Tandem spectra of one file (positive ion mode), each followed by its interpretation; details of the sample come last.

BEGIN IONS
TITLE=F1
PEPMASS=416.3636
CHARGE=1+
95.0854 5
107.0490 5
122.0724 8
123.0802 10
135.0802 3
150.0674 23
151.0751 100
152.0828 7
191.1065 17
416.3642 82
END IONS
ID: Low-mass fragments fit 151.0751 C9H11O2+, 123.0802 C8H11O+, 95.0854 C7H11+. Retention 3.8 min.

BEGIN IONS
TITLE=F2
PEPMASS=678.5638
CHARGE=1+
59.0493 44 C3H7O+
67.0543 22 C5H7+
79.0542 16 C6H7+
81.0698 23 C6H9+
82.0650 32
93.0698 17 C7H9+
184.0731 26 C9H12O4+•
264.2681 72 C18H34N+
292.2993 100 C20H38N+
615.4949 20
END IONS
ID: Ion formula probably C41H76NO6+. This spectrum alone may not be enough to confirm it. Estimated probability 0.54. Retention 3.8 min.

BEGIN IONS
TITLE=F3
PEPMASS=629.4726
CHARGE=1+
57.0337 9 C3H5O+
57.0701 6 C4H9+
59.0493 43 C3H7O+
67.0543 5 C5H7+
71.0855 5 C5H11+
87.0439 7 C4H7O2+
95.0855 5 C7H11+
317.2081 16 C18H30NaO3+
373.2353 7 C21H34NaO4+
629.4733 100 C37H66NaO6+ precursor
END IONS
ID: Ion formula probably C37H66NaO6+. Retention 3.8 min.

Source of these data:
Organism: Mus musculus
MS platform: Q Exactive
Health: uninfected
Material: stomach tissue
Method: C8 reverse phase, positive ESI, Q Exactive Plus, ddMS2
Time: 12 days
Stomach position: right
Title: Mice GIMap Stomach Positive
